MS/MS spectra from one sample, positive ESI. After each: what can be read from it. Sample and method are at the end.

{"spectrumId": 1, "precursorMz": 610.4172, "z": "1+", "peakList": {"89.0599": [16, "C4H9O2+"],"98.0967": 20,"139.1121": [12, "C9H15O+"],"183.1383": [11, "C11H19O2+"],"184.0737": [28, "C9H12O4+•"],"215.1281": [20, "C11H19O4+"],"229.1440": [100, "C12H21O4+"],"283.2638": [31, "C18H35O2+"],"342.3376": [13, "C21H44NO2+"],"430.3901": [15, "C25H52NO4+"]}}
Annotation: Best ion formula, uncertain: C30H60NO11+. Confidence 0.84. tR 10.5 min.

{"spectrumId": 2, "precursorMz": 350.3271, "z": "1+", "peakList": {"85.1014": [25, "C6H13+"],"89.0599": 73,"99.1169": 3,"107.0704": [5, "C4H11O3+"],"133.0861": 16,"151.0967": [100, "C6H15O4+"],"333.3020": 7}}
Annotation: Tentatively 2-[2-(2-tridecoxyethoxy)ethoxy]ethanol, CCCCCCCCCCCCCOCCOCCOCCO or a related isomer (C19H40O4, [M+NH4]+). Class: Organooxygen compounds. Confidence 0.57. tR 11.0 min.
Candidates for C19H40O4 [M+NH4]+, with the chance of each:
  0.57 2-[2-(2-tridecoxyethoxy)ethoxy]ethanol, CCCCCCCCCCCCCOCCOCCOCCO
  0.43 not listed

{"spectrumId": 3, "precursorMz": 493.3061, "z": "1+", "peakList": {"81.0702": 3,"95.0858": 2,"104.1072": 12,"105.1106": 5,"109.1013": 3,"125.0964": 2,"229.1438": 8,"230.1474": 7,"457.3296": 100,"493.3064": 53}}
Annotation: Mass differences fit HCl to 457.3296. By mass alone: 104.1072 C5H14NO+. tR 10.8 min.

{"spectrumId": 4, "precursorMz": 482.3613, "z": "1+", "peakList": {"86.0967": [11, "C5H12N+"],"104.1071": [100, "C5H14NO+"],"125.0000": [6, "C2H6O4P+"],"184.0736": [14, "C5H15NO4P+"],"482.3615": [18, "C24H53NO6P+ precursor"]}}
Annotation: Probably LPC O-16:0, C24H52NO6P, as [M+H]+. Confidence 0.84. tR 10.4 min.

{"spectrumId": 5, "precursorMz": 313.2743, "z": "1+", "peakList": {"81.0702": [4, "C6H9+"],"83.0858": 3,"85.1014": [5, "C6H13+"],"91.0544": [100, "C7H7+"],"95.0857": [6, "C7H11+"],"109.1014": 3,"149.0237": 46,"313.2744": [20, "C19H37O3+ precursor"]}}
Annotation: Tentatively the lipid MG 16:0 (C19H38O4, [M+H-H2O]+). Confidence 0.57. tR 10.5 min.

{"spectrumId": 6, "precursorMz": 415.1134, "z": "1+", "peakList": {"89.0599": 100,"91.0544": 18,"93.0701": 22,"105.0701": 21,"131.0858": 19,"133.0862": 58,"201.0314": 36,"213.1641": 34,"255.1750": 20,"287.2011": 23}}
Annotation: By mass alone: 131.0858 C10H11+, 105.0701 C8H9+, 93.0701 C7H9+, 91.0544 C7H7+, 89.0599 C4H9O2+. Often a marker: 91.0544 (benzyl or tropylium), 89.0599 (polyethylene glycol unit); isomers are possible. tR 10.7 min.

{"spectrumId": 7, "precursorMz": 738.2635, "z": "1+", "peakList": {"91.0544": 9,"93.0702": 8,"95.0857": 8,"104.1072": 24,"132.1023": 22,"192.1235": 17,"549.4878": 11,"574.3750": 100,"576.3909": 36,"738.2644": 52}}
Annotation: By mass alone: 132.1023 C6H14NO2+, 104.1072 C5H14NO+, 95.0857 C7H11+, 93.0702 C7H9+, 91.0544 C7H7+. Often a marker: 104.1072 (choline); isomers are possible. tR 10.8 min.

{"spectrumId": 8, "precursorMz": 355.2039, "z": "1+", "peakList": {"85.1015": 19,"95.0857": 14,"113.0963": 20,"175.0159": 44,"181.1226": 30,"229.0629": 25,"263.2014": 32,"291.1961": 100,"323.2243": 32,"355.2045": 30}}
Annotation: Composition C19H32O4P+; not identified further. This scan alone may not settle the call. tR 10.8 min.

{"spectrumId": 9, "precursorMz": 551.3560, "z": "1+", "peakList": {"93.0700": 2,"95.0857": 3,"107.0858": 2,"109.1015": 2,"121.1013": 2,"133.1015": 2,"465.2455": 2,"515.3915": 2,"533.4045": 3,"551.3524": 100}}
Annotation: By mass alone: 121.1013 C9H13+, 109.1015 C8H13+, 107.0858 C8H11+, 95.0857 C7H11+, 93.0700 C7H9+. tR 10.7 min.

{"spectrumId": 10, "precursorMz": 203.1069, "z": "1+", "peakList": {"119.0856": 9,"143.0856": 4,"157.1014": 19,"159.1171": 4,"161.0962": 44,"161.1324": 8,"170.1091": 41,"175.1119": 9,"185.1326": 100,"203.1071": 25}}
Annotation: Composition C13H15O2+; not identified further. tR 10.4 min.

{"spectrumId": 11, "precursorMz": 373.2592, "z": "1+", "peakList": {"83.0858": [45, "C6H11+"],"95.0856": [38, "C7H11+"],"97.1014": [68, "C7H13+"],"107.0858": [45, "C8H11+"],"111.0806": [41, "C7H11O+"],"125.0964": [99, "C8H13O+"],"135.0808": [34, "C9H11O+"],"189.1125": [44, "C9H17O4+"],"203.1278": [100, "C10H19O4+"],"356.2074": 97}}
Annotation: Best ion formula, uncertain: C20H37O6+. Confidence 0.57. tR 10.8 min.

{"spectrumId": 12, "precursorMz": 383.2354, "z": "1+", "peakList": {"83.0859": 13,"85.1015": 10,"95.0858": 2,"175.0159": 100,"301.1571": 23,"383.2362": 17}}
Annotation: Tentative formulas, best first: C21H36O4P+ 0.36. By mass alone: 85.1015 C6H13+, 83.0859 C6H11+. tR 11.1 min.

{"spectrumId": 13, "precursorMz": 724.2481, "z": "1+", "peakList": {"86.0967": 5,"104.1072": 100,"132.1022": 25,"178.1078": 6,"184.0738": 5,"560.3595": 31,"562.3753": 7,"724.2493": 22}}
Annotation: By mass alone: 132.1022 C6H14NO2+, 104.1072 C5H14NO+, 86.0967 C5H12N+. Often a marker: 104.1072 (choline); isomers are possible. tR 10.4 min.

{"spectrumId": 14, "precursorMz": 348.3268, "z": "1+", "peakList": {"83.0858": [6, "C6H11+"],"91.0545": [35, "C7H7+"],"107.0494": [23, "C7H7O+"],"125.0964": [8, "C8H13O+"],"189.1125": 8,"203.1281": 17,"240.2691": [26, "C16H34N+"],"242.2848": [14, "C16H36N+"],"256.2640": [22, "C16H34NO+ loss of C7H8"],"348.3273": [100, "C23H42NO+ precursor"]}}
Annotation: Likely formula C23H42NO ([M]+, ion C23H42NO+). Class: Benzene and substituted derivatives. This scan alone may not settle the call. Confidence 0.86. tR 10.5 min.

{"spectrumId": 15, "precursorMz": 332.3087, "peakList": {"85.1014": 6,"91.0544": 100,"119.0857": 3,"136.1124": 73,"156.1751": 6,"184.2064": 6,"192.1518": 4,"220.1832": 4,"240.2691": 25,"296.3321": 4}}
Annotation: By mass alone: 156.1751 C10H22N+, 91.0544 C7H7+, 85.1014 C6H13+. Often a marker: 91.0544 (benzyl or tropylium); isomers are possible. tR 11.0 min.

{"spectrumId": 16, "precursorMz": 698.4696, "z": "1+", "peakList": {"89.0599": [7, "C4H9O2+"],"97.1014": [6, "C7H13+"],"104.1072": 5,"121.1014": [5, "C9H13+"],"125.0965": [8, "C8H13O+"],"139.1121": [15, "C9H15O+"],"183.1383": [6, "C11H19O2+"],"184.0736": 5,"215.1285": [10, "C11H19O4+"],"229.1441": [100, "C12H21O4+"]}}
Annotation: Best ion formula, uncertain: C34H68NO13+. Confidence 0.54. tR 10.5 min.

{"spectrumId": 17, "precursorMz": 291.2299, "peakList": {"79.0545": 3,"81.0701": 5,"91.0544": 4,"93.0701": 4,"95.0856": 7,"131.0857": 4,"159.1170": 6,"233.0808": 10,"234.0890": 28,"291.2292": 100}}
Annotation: Composition C17H32NaO2+; not identified further. Another ion of the same compound would help confirm this. tR 10.5 min.

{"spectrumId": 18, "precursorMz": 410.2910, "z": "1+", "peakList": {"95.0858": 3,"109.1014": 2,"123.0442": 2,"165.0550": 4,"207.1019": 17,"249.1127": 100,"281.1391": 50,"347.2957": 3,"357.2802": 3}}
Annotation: Tentative formulas, best first: C23H40NO5+ 0.25. tR 11.1 min.

{"spectrumId": 19, "precursorMz": 311.1858, "z": "1+", "peakList": {"95.0857": 4,"111.0443": [5, "C6H7O2+"],"153.0549": [8, "C8H9O3+"],"181.0499": [4, "C9H9O4+"],"191.1070": [5, "C12H15O2+"],"209.1177": [100, "C12H17O3+"],"237.1127": [85, "C13H17O4+ loss of C4H10O"],"255.1232": [17, "C13H19O5+ loss of C4H8"],"293.1753": [7, "C17H25O4+ loss of H2O"],"311.1867": [6, "C17H27O5+ precursor"]}}
Annotation: Likely formula C17H26O5 ([M+H]+, ion C17H27O5+). Confidence 0.88. tR 10.7 min.

{"spectrumId": 20, "precursorMz": 680.4814, "z": "1+", "peakList": {"327.0789": [13, "C18H16O4P+"],"383.1418": [27, "C22H24O4P+"],"439.2044": [53, "C26H32O4P+"],"495.2672": [100, "C30H40O4P+"],"551.3297": [53, "C34H48O4P+"],"607.3929": [50, "C38H56O4P+ loss of C4H11N"],"663.4556": [33, "C42H64O4P+ loss of NH3"]}}
Annotation: [M+NH4]+ of C42H63O4P, probably Tris(2,4-di-tert-butylphenyl)phosphate, CC(C)(C)c1ccc(OP(=O)(Oc2ccc(C(C)(C)C)cc2C(C)(C)C)Oc2ccc(C(C)(C)C)cc2C(C)(C)C)c(C(C)(C)C)c1. Class: Organic phosphoric acids and derivatives. Confidence 0.84. tR 11.1 min.
Candidates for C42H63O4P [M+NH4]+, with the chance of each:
  0.84 Tris(2,4-di-tert-butylphenyl)phosphate, CC(C)(C)c1ccc(OP(=O)(Oc2ccc(C(C)(C)C)cc2C(C)(C)C)Oc2ccc(C(C)(C)C)cc2C(C)(C)C)c(C(C)(C)C)c1
  0.16 not listed

{"spectrumId": 21, "precursorMz": 490.3748, "z": "1+", "peakList": {"86.0967": [4, "C5H12N+"],"104.1072": [100, "C5H14NO+"],"132.1021": [23, "C6H14NO2+"],"178.1077": [7, "C7H16NO4+"],"490.3748": [89, "C26H52NO7+ precursor"]}}
Annotation: [M+H]+ of C26H51NO7; probably LDGCC 16:0, CCCCCCCCCCCCCCCC(=O)OCC(O)COC(OCC[N+](C)(C)C)C(=O)[O-] or a near isomer. Confidence 0.84. tR 10.5 min.
Candidates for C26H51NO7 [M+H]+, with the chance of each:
  0.84 LDGCC 16:0, CCCCCCCCCCCCCCCC(=O)OCC(O)COC(OCC[N+](C)(C)C)C(=O)[O-]
  0.16 not listed

{"spectrumId": 22, "precursorMz": 434.3117, "z": "1+", "peakList": {"83.0858": [4, "C6H11+"],"97.1014": [14, "C7H13+"],"107.0857": [7, "C8H11+"],"125.0964": [24, "C8H13O+"],"135.0806": [6, "C9H11O+"],"139.1120": [4, "C9H15O+"],"153.0914": [6, "C9H13O2+"],"203.1281": [32, "C10H19O4+"],"215.1284": [8, "C11H19O4+"],"229.1441": [100, "C12H21O4+"]}}
Annotation: Likely formula C22H40O7 ([M+NH4]+, ion C22H44NO7+). Confidence 0.84. tR 10.7 min.

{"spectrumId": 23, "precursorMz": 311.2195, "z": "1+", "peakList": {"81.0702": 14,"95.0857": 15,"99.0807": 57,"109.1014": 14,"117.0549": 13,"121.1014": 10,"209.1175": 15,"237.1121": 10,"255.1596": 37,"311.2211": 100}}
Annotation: By mass alone: 117.0549 C5H9O3+, 109.1014 C8H13+, 99.0807 C6H11O+, 95.0857 C7H11+, 81.0702 C6H9+. tR 10.7 min.

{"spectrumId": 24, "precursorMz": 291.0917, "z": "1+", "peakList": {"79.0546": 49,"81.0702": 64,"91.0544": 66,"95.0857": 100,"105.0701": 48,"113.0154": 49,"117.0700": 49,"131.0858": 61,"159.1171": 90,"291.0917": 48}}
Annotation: Tentative formulas, best first: C14H21Cl2O2+ 0.17; C13H21ClO3P+ 0.11. By mass alone: 159.1171 C12H15+, 131.0858 C10H11+, 105.0701 C8H9+, 95.0857 C7H11+, 91.0544 C7H7+, 81.0702 C6H9+, 79.0546 C6H7+. Often a marker: 91.0544 (benzyl or tropylium); isomers are possible. tR 10.4 min.

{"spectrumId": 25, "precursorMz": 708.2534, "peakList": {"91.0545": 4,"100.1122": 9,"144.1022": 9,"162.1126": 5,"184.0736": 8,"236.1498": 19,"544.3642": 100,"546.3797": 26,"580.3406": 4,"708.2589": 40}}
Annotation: By mass alone: 162.1126 C7H16NO3+, 144.1022 C7H14NO2+, 100.1122 C6H14N+. tR 10.5 min.

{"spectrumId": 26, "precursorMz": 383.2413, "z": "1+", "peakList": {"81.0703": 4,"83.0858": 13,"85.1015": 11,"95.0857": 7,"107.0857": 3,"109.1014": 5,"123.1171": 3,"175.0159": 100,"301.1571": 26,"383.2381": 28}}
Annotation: Best ion formula, uncertain: C19H36NaO6+. Another ion of the same compound would help confirm this. tR 11.0 min.

{"spectrumId": 27, "precursorMz": 390.2856, "z": "1+", "peakList": {"83.0858": [14, "C6H11+"],"97.1014": [25, "C7H13+"],"107.0857": [13, "C8H11+"],"111.0807": [16, "C7H11O+"],"125.0964": [50, "C8H13O+"],"135.0807": [13, "C9H11O+"],"139.1120": [13, "C9H15O+"],"153.0913": [16, "C9H13O2+"],"189.1125": [35, "C9H17O4+"],"203.1281": [100, "C10H19O4+"]}}
Annotation: Likely formula C20H36O6 ([M+NH4]+, ion C20H40NO6+). Confidence 0.88. tR 10.8 min.

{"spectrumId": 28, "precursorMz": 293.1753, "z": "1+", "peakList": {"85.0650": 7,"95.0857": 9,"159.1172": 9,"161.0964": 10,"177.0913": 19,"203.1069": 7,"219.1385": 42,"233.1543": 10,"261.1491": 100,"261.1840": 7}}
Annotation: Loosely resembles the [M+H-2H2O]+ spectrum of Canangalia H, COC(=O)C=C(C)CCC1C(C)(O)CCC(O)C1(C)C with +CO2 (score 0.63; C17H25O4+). Tentative formulas, best first: C17H25O4+ 0.81. If right, neutral C17H24O4, [M+H]+. Assuming C17H25O4+: fragments: 261.1491 C16H21O3+, 233.1543 C15H21O2+, 219.1385 C14H19O2+, 203.1069 C13H15O2+, 177.0913 C11H13O2+, 161.0964 C11H13O+, 159.1172 C12H15+, 95.0857 C7H11+, 85.0650 C5H9O+. Mass differences fit CH4O to 261.1491, C2H4O2 to 233.1543. tR 10.5 min.

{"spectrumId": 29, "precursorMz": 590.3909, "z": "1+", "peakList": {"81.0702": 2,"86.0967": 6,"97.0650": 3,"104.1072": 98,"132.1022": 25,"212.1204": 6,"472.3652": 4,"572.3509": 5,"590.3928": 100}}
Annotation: Tentative formulas, best first: C30H56NO10+ 0.69. By mass alone: 132.1022 C6H14NO2+, 104.1072 C5H14NO+, 86.0967 C5H12N+. Often a marker: 104.1072 (choline); isomers are possible. tR 10.8 min.

{"spectrumId": 30, "precursorMz": 283.1758, "z": "1+", "peakList": {"81.0702": [10, "C6H9+"],"83.0858": [10, "C6H11+"],"89.0599": [100, "C4H9O2+"],"95.0857": [15, "C7H11+"],"109.1014": [18, "C8H13+"],"121.1013": [8, "C9H13+"],"123.1170": [15, "C9H15+"],"133.0862": 46,"177.1126": [8, "C8H17O4+"],"283.1726": [12, "C12H27O7+ precursor"]}}
Annotation: Tentatively Hexaethylene glycol, OCCOCCOCCOCCOCCOCCO (C12H26O7, [M+H]+). Confidence 0.56. tR 10.8 min.
Candidates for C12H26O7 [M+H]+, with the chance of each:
  0.56 Hexaethylene glycol, OCCOCCOCCOCCOCCOCCO
  0.44 not listed

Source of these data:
Source given for the study: environmental samples
Instrument: Q Exactive
Preparation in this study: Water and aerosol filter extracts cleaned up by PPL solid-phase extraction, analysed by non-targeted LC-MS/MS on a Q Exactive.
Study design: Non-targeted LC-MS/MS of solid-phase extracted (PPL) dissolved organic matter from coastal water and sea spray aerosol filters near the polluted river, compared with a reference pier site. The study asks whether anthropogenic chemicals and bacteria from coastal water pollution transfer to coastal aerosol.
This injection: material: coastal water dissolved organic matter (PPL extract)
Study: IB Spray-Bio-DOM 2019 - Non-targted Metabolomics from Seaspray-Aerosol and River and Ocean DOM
